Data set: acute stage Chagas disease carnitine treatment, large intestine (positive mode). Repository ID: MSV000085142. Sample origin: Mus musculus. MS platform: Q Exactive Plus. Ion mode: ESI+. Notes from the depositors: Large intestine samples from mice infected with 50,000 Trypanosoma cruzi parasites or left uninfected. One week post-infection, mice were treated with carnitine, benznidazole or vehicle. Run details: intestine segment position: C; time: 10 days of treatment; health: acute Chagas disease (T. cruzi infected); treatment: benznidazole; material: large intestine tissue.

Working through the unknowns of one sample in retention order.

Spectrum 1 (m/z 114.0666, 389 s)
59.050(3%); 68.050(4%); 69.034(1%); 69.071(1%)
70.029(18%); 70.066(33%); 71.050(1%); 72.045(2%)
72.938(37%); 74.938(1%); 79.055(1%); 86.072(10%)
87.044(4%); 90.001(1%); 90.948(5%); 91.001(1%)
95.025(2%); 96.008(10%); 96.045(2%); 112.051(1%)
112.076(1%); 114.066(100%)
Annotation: Best ion formula, uncertain: C4H8N3O+.

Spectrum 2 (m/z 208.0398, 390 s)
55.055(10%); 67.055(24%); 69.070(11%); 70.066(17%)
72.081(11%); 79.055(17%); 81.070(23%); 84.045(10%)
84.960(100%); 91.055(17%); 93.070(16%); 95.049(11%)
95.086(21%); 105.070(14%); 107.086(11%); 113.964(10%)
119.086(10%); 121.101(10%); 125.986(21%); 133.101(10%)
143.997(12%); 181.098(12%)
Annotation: Likely inorganic or metal-containing ion. A better scan would help confirm this. Estimated probability 0.78.

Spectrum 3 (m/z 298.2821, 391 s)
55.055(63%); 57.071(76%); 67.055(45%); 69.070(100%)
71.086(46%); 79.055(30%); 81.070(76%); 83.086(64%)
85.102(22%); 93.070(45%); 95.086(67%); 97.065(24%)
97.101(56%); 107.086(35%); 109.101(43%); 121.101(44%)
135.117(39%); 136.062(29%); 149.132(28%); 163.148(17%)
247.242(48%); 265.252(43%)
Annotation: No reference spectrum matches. No formula scored well. Low-mass fragments fit 97.101 C7H13+, 97.065 C6H9O+, 95.086 C7H11+, 93.070 C7H9+, 85.102 C6H13+, 83.086 C6H11+, 81.070 C6H9+, 79.055 C6H7+, 71.086 C5H11+, 69.070 C5H9+, 67.055 C5H7+, 57.071 C4H9+, 55.055 C4H7+.

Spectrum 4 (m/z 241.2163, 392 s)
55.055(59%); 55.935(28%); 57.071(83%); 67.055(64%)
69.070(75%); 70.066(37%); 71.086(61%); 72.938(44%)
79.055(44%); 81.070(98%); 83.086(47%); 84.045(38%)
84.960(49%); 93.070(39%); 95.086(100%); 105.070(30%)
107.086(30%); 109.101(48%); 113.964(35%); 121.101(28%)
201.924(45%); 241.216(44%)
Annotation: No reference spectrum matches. No formula scored well. Low-mass fragments fit 109.101 C8H13+, 95.086 C7H11+, 83.086 C6H11+, 81.070 C6H9+, 71.086 C5H11+, 69.070 C5H9+, 67.055 C5H7+, 57.071 C4H9+, 55.055 C4H7+.

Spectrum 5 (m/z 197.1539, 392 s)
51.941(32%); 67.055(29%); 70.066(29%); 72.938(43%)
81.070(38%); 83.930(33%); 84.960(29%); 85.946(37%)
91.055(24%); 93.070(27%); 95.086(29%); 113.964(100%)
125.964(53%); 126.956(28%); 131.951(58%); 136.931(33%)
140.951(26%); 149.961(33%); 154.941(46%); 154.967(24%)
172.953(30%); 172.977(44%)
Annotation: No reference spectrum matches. No formula scored well. Low-mass fragments fit 95.086 C7H11+, 93.070 C7H9+, 81.070 C6H9+, 67.055 C5H7+.

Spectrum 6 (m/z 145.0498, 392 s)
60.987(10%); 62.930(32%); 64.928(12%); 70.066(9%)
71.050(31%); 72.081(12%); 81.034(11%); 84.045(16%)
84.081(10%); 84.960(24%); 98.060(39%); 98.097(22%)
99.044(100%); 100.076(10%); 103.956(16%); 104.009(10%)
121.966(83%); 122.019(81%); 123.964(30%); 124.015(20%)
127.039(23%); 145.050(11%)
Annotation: Ion formula C6H9O4+; adduct and structure open. Much of the strong signal is not assigned to this ion.

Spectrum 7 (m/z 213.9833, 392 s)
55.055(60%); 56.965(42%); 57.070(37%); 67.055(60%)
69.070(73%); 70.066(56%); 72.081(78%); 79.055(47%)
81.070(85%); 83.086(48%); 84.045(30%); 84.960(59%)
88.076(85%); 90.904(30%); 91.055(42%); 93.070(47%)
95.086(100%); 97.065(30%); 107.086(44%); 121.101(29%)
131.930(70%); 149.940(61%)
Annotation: Likely inorganic or metal-containing ion. A better scan would help confirm this. Estimated probability 0.78.

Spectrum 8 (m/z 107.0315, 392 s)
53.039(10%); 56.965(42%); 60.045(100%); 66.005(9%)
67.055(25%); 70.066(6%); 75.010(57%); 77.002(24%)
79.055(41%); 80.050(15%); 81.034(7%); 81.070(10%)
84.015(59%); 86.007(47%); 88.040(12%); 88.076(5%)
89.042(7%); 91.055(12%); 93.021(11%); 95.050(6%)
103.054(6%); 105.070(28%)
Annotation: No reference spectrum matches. No formula scored well.

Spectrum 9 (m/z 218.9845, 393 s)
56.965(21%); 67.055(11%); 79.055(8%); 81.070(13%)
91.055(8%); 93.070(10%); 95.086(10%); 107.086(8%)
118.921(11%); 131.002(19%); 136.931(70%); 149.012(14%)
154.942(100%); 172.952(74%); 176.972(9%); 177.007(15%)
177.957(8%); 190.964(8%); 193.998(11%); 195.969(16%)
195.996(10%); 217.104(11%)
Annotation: Likely inorganic or metal-containing ion. A better scan would help confirm this. Estimated probability 0.78.

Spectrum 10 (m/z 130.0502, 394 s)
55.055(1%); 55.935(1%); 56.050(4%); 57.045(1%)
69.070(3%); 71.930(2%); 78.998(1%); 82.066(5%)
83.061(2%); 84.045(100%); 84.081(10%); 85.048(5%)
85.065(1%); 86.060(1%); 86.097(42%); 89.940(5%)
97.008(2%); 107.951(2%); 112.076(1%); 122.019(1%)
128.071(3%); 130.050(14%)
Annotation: Likely Pyroglutamic acid, O=C1CCC(C(=O)O)N1 or a close isomer (C5H7NO3, [M+H]+). Estimated probability 0.78.
Structure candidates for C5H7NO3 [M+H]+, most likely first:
  Pyroglutamic acid, O=C1CCC(C(=O)O)N1, p=44%
  4-hydroxy-2,3-dihydro-1H-pyrrole-2-carboxylic acid, O=C(O)C1CC(O)=CN1, p=3%
  something else, p=53%
Peak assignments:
  56.050 = C3H6N+ (loss of C2H2O3)
  84.045 = C4H6NO+ (loss of CH2O2)
  130.050 = C5H8NO3+ (precursor)

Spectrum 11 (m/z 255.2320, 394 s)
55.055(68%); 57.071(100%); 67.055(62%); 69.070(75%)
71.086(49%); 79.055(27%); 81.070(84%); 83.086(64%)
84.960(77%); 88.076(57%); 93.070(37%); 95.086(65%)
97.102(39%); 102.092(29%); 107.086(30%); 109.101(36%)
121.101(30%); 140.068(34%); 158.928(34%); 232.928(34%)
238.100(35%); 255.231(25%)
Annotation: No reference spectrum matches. No formula scored well. Low-mass fragments fit 109.101 C8H13+, 97.102 C7H13+, 95.086 C7H11+, 83.086 C6H11+, 81.070 C6H9+, 71.086 C5H11+, 69.070 C5H9+, 67.055 C5H7+, 57.071 C4H9+, 55.055 C4H7+.

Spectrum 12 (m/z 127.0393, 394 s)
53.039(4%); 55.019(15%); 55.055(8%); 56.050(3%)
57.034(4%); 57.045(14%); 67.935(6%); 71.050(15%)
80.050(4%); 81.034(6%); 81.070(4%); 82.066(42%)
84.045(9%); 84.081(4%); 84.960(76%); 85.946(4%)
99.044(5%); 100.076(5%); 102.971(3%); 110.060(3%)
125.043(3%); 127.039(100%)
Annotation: Ion formula C6H7O3+; adduct and structure open. Another ion of the same compound would help confirm this.

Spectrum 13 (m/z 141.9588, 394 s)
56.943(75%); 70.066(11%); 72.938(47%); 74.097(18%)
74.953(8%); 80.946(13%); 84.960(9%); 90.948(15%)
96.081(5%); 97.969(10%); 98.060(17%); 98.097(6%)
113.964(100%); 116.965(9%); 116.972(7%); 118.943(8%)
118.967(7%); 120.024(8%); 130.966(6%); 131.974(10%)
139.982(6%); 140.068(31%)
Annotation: Likely iron adduct ion: FeC3H4NO2+. Estimated probability 0.97.

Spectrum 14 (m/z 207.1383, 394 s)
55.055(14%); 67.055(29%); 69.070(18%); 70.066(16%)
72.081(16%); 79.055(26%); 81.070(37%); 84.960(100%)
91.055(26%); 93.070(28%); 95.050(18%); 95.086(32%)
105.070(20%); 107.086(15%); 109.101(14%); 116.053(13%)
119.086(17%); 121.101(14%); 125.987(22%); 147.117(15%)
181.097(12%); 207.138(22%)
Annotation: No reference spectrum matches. No formula scored well. Neutral losses: C2H4O2 to 147.117. Low-mass fragments fit 147.117 C11H15+, 121.101 C9H13+, 119.086 C9H11+, 109.101 C8H13+, 107.086 C8H11+, 105.070 C8H9+, 95.086 C7H11+, 95.050 C6H7O+, 93.070 C7H9+, 91.055 C7H7+, 81.070 C6H9+, 79.055 C6H7+, 72.081 C4H10N+, 70.066 C4H8N+, 69.070 C5H9+, 67.055 C5H7+, 55.055 C4H7+. Often a marker: 91.055 (benzyl or tropylium), 70.066 (proline immonium); isomers are possible.

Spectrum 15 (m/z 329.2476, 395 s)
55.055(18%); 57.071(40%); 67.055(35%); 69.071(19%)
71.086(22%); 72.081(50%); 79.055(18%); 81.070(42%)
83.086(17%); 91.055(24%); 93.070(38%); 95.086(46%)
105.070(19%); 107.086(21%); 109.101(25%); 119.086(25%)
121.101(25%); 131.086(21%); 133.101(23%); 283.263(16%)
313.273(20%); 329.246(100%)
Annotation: Ion formula C22H33O2+; adduct and structure open. Estimated probability 1.00.
Peak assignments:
  55.055 = C4H7+
  57.071 = C4H9+
  67.055 = C5H7+
  69.071 = C5H9+
  71.086 = C5H11+
  79.055 = C6H7+
  81.070 = C6H9+
  83.086 = C6H11+
  91.055 = C7H7+
  93.070 = C7H9+
  95.086 = C7H11+
  105.070 = C8H9+
  107.086 = C8H11+
  109.101 = C8H13+
  119.086 = C9H11+
  121.101 = C9H13+
  131.086 = C10H11+ (loss of C12H22O2)
  133.101 = C10H13+ (loss of C12H20O2)
  329.246 = C22H33O2+ (precursor)

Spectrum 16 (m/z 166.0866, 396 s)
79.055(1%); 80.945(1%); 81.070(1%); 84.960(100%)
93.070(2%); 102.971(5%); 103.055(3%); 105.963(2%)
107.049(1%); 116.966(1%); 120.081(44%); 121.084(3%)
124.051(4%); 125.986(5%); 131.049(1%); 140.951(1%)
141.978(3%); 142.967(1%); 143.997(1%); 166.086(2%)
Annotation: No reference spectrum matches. No formula scored well. Neutral losses: CH2O2 to 120.081. Low-mass fragments fit 120.081 C8H10N+. Often a marker: 120.081 (phenylalanine immonium); isomers are possible.

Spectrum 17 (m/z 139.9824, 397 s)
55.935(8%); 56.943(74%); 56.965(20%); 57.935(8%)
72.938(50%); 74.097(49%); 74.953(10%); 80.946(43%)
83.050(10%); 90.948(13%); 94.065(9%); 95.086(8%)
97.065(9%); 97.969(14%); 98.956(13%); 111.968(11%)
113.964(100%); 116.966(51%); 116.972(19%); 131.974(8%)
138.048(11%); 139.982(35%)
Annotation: Likely inorganic or metal-containing ion. Estimated probability 0.80.

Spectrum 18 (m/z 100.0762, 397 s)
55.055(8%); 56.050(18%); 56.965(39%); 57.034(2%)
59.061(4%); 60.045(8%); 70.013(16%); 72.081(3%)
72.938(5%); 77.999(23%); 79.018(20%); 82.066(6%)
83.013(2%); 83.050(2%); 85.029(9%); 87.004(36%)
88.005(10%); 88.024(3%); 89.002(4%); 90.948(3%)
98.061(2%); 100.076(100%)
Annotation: C5H10NO+; most likely C5H9NO as [M+H]+. No structure assigned.

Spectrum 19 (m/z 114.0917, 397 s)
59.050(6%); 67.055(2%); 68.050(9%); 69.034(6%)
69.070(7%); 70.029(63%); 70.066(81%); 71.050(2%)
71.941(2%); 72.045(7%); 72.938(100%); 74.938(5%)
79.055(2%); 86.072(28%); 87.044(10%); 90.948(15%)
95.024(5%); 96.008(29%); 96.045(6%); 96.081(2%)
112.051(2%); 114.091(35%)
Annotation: Ion formula C6H12NO+; adduct and structure open. Possibly formed in the source.

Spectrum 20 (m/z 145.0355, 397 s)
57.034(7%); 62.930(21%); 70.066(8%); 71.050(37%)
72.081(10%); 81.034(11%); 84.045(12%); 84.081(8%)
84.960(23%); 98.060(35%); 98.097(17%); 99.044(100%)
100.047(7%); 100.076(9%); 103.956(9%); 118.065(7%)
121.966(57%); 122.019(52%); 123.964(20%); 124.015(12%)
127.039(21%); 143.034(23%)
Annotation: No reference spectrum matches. No formula scored well. Low-mass fragments fit 99.044 C5H7O2+, 84.045 C4H6NO+.

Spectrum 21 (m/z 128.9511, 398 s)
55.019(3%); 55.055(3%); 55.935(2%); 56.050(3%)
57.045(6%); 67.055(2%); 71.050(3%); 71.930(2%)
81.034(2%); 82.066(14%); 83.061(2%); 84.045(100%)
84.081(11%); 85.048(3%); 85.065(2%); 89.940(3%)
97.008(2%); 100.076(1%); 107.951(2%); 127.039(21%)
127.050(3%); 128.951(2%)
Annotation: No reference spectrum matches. No formula scored well.

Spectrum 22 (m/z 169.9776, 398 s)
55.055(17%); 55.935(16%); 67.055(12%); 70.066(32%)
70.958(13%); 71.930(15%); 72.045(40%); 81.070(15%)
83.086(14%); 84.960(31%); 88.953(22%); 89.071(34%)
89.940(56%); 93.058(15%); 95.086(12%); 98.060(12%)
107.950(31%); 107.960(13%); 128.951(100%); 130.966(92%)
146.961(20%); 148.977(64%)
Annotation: Likely inorganic or metal-containing ion. Estimated probability 0.80.
